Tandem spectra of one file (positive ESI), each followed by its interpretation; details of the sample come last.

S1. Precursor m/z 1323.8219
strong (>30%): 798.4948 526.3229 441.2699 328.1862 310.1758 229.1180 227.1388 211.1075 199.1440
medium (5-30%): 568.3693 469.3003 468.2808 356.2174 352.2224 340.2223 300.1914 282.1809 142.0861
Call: Low-mass fragments fit 142.0861 C7H12NO2+. No confident formula. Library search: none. Retention 7.5 min.

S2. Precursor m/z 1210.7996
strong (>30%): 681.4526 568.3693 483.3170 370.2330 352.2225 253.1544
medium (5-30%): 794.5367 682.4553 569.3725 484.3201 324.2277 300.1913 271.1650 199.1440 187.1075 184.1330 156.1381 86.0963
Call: Low-mass fragments fit 156.1381 C9H18NO+, 86.0963 C5H12N+. No confident formula. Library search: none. Retention 7.5 min.

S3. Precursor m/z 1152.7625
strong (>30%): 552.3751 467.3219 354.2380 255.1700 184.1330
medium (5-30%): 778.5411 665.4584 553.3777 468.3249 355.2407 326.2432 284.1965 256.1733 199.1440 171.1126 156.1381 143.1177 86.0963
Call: Low-mass fragments fit 171.1126 C8H15N2O2+, 156.1381 C9H18NO+, 143.1177 C7H15N2O+, 86.0963 C5H12N+. No confident formula. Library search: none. Retention 7.5 min.

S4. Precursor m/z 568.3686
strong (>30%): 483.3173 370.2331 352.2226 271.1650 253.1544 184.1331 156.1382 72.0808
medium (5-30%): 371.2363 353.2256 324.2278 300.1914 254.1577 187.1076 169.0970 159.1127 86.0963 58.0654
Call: Low-mass fragments fit 169.0970 C8H13N2O2+, 159.1127 C7H15N2O2+, 156.1382 C9H18NO+, 86.0963 C5H12N+, 72.0808 C4H10N+, 58.0654 C3H8N+. Often a marker: 86.0963 (leucine or isoleucine immonium); isomers are possible. No confident formula. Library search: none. Retention 7.5 min.

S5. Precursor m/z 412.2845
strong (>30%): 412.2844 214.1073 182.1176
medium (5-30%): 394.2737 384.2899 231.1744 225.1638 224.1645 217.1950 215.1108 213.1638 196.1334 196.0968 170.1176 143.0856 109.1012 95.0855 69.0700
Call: The ion is C26H38NO3+. Likely class: Prenol lipids. (p = 0.99). Retention 7.6 min.
Peak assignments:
412.2844 precursor
394.2737 C26H36NO2+ loss of H2O
384.2899 C25H38NO2+ loss of CO
231.1744 C16H23O+
225.1638 C17H21+
224.1645 C13H22NO2+
217.1950 C16H25+
213.1638 C16H21+
196.1334 C11H18NO2+
196.0968 C10H14NO3+
182.1176 C10H16NO2+
170.1176 C9H16NO2+
143.0856 C11H11+
109.1012 C8H13+
95.0855 C7H11+
69.0700 C5H9+

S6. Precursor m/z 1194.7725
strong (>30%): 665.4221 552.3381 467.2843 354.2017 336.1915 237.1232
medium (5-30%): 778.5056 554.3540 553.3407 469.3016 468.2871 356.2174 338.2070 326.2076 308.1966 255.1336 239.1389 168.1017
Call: No confident formula. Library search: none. Retention 7.6 min.

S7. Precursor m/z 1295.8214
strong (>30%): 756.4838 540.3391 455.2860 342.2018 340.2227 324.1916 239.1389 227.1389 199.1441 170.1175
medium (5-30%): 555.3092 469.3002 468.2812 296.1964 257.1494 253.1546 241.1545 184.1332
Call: Low-mass fragments fit 170.1175 C9H16NO2+. No confident formula. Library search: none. Retention 7.6 min.

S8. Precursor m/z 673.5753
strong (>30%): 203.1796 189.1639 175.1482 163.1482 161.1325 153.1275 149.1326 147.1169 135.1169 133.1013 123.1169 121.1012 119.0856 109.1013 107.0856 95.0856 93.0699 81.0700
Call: Tentative formulas, best first: C43H77O5+ 0.59. Top candidate: [M+H]+ of C43H76O5. Under C43H77O5+: assigned ions: 203.1796 C15H23+, 189.1639 C14H21+, 175.1482 C13H19+, 163.1482 C12H19+, 161.1325 C12H17+, 153.1275 C10H17O+, 149.1326 C11H17+, 119.0856 C9H11+, 109.1013 C8H13+, 107.0856 C8H11+, 95.0856 C7H11+, 93.0699 C7H9+, 81.0700 C6H9+. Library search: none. Retention 7.6 min.

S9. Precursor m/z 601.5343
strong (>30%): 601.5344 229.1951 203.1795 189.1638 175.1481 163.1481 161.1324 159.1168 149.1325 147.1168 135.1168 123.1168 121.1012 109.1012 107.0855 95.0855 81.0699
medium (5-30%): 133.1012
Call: Tentative formulas, best first: C43H69O+ 0.88. Top candidate: [M+H]+ of C43H68O. Under C43H69O+: assigned ions: 229.1951 C17H25+, 203.1795 C15H23+, 189.1638 C14H21+, 175.1481 C13H19+, 163.1481 C12H19+, 161.1324 C12H17+, 159.1168 C12H15+, 149.1325 C11H17+, 109.1012 C8H13+, 107.0855 C8H11+, 95.0855 C7H11+, 81.0699 C6H9+. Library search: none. Retention 7.6 min.

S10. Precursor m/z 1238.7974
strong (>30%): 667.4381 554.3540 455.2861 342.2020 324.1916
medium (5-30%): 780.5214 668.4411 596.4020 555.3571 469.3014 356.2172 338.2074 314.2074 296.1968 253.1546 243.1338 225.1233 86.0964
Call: Low-mass fragments fit 86.0964 C5H12N+. No confident formula. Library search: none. Retention 7.6 min.

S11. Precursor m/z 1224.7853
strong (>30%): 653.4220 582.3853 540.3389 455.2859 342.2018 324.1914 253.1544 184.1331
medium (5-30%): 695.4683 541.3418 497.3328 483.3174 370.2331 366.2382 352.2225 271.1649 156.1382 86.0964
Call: Low-mass fragments fit 156.1382 C9H18NO+, 86.0964 C5H12N+. Often a marker: 86.0964 (leucine or isoleucine immonium); isomers are possible. No confident formula. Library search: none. Retention 7.6 min.

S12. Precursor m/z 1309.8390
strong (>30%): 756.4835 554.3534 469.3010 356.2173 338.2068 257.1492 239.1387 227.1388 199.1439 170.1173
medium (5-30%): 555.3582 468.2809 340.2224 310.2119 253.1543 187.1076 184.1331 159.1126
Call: Low-mass fragments fit 159.1126 C7H15N2O2+. No confident formula. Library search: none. Retention 7.6 min.

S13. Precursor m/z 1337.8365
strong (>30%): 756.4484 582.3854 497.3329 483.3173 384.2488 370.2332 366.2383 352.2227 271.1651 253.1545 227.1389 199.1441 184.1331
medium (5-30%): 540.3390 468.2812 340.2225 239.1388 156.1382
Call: Low-mass fragments fit 156.1382 C9H18NO+. No confident formula. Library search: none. Retention 7.7 min.

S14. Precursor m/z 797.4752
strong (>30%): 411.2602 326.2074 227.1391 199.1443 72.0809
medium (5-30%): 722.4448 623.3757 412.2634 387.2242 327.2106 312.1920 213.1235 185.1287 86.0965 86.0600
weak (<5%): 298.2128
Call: Low-mass fragments fit 86.0965 C5H12N+, 86.0600 C4H8NO+, 72.0809 C4H10N+. No confident formula. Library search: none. Retention 7.7 min.

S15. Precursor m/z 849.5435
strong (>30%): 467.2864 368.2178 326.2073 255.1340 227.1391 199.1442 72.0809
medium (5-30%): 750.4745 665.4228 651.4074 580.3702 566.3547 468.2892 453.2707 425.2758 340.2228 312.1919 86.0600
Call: Low-mass fragments fit 86.0600 C4H8NO+, 72.0809 C4H10N+. No confident formula. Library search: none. Retention 7.7 min.

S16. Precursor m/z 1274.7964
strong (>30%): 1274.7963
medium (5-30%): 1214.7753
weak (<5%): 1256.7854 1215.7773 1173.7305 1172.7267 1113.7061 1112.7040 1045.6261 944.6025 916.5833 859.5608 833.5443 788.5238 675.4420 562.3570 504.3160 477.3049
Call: Losses from the precursor: H2O to 1256.7854, C2H4O2 to 1214.7753. No confident formula. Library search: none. Retention 7.8 min.

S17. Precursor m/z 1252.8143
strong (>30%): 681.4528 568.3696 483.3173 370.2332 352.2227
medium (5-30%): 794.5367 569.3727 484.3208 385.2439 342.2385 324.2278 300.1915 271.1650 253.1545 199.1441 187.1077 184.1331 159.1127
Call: Low-mass fragments fit 159.1127 C7H15N2O2+. No confident formula. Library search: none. Retention 7.8 min.

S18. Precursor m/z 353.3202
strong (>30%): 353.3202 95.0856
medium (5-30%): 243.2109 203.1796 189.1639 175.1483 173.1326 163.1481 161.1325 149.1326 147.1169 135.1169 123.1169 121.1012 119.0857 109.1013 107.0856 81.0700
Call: Best ion formula, uncertain: C26H41+. (p = 0.78). Retention 7.8 min.
Peak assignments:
353.3202 precursor
243.2109 C18H27+
203.1796 C15H23+
189.1639 C14H21+
175.1483 C13H19+
173.1326 C13H17+
163.1481 C12H19+
161.1325 C12H17+
149.1326 C11H17+
119.0857 C9H11+
109.1013 C8H13+
107.0856 C8H11+
95.0856 C7H11+
81.0700 C6H9+

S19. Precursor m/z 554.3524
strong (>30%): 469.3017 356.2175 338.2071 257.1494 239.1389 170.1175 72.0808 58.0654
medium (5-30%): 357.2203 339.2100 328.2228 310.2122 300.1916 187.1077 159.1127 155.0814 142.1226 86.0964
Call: Low-mass fragments fit 170.1175 C9H16NO2+, 159.1127 C7H15N2O2+, 155.0814 C7H11N2O2+, 142.1226 C8H16NO+, 86.0964 C5H12N+, 72.0808 C4H10N+, 58.0654 C3H8N+. Often a marker: 86.0964 (leucine or isoleucine immonium); isomers are possible. No confident formula. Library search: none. Retention 7.8 min.

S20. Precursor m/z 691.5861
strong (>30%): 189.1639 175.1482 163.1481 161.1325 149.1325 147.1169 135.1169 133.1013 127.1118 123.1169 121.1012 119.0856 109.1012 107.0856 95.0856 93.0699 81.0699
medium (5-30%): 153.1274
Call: Tentative formulas, best first: C43H79O6+ 0.60. Top candidate: [M+H]+ of C43H78O6. Under C43H79O6+: assigned ions: 189.1639 C14H21+, 175.1482 C13H19+, 163.1481 C12H19+, 161.1325 C12H17+, 153.1274 C10H17O+, 149.1325 C11H17+, 127.1118 C8H15O+, 119.0856 C9H11+, 109.1012 C8H13+, 107.0856 C8H11+, 95.0856 C7H11+, 93.0699 C7H9+, 81.0699 C6H9+. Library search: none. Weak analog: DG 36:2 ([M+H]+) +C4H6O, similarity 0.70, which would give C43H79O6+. Retention 7.8 min.

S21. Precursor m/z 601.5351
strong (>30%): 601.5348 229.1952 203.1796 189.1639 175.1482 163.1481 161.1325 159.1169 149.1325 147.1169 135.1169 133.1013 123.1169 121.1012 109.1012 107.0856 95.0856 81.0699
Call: Low-mass fragments fit 163.1481 C12H19+, 161.1325 C12H17+, 159.1169 C12H15+, 149.1325 C11H17+, 109.1012 C8H13+, 107.0856 C8H11+, 95.0856 C7H11+, 81.0699 C6H9+. No confident formula. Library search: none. Retention 7.8 min.

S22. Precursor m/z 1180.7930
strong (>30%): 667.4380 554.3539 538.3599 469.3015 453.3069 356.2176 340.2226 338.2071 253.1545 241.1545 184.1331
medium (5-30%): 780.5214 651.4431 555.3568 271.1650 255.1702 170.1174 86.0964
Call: Low-mass fragments fit 170.1174 C9H16NO2+, 86.0964 C5H12N+. No confident formula. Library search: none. Retention 7.8 min.

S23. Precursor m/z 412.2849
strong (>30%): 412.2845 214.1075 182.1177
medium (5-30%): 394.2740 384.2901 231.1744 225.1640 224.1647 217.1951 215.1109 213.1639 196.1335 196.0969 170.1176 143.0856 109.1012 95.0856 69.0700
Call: The ion is C26H38NO3+. Likely class: Prenol lipids. (p = 0.99). Retention 7.9 min.
Peak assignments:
412.2845 precursor
394.2740 C26H36NO2+ loss of H2O
384.2901 C25H38NO2+ loss of CO
231.1744 C16H23O+
225.1640 C17H21+
224.1647 C13H22NO2+
217.1951 C16H25+
213.1639 C16H21+
196.1335 C11H18NO2+
196.0969 C10H14NO3+
182.1177 C10H16NO2+
170.1176 C9H16NO2+
143.0856 C11H11+
109.1012 C8H13+
95.0856 C7H11+
69.0700 C5H9+

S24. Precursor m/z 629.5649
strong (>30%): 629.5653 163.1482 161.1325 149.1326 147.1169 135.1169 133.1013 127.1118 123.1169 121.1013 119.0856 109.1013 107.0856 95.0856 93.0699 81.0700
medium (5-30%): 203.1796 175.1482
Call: Tentative formulas, best first: C45H73O+ 0.83. Top candidate: [M+H]+ of C45H72O. Under C45H73O+: fragment formulas: 203.1796 C15H23+, 175.1482 C13H19+, 163.1482 C12H19+, 161.1325 C12H17+, 149.1326 C11H17+, 127.1118 C8H15O+, 119.0856 C9H11+, 109.1013 C8H13+, 107.0856 C8H11+, 95.0856 C7H11+, 93.0699 C7H9+, 81.0700 C6H9+. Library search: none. Retention 7.9 min.

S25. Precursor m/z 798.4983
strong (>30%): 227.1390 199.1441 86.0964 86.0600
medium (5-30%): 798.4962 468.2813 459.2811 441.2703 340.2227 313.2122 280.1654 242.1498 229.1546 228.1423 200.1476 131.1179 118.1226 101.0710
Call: C38H68N7O11+; most likely C38H67N7O11 as [M+H]+. No structure assigned. (p = 0.80). Retention 7.9 min.
Peak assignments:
798.4962 precursor
340.2227 C17H30N3O4+
313.2122 C16H29N2O4+
280.1654 C14H22N3O3+
242.1498 C11H20N3O3+
229.1546 C11H21N2O3+
227.1390 C11H19N2O3+
199.1441 C10H19N2O2+
131.1179 C6H15N2O+
118.1226 C6H16NO+
101.0710 C4H9N2O+
86.0964 C5H12N+
86.0600 C4H8NO+

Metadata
Sample origin: Alternaria
Mass spectrometer: Q Exactive
Preparation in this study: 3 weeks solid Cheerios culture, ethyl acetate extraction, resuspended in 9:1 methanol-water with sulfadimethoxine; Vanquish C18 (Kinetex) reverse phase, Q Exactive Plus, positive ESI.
Extract: ethyl acetate
Time: 3 weeks
Method: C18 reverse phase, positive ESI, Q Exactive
Material: fungal culture extract
Study: Chemical and Genetic Fungal Diversity
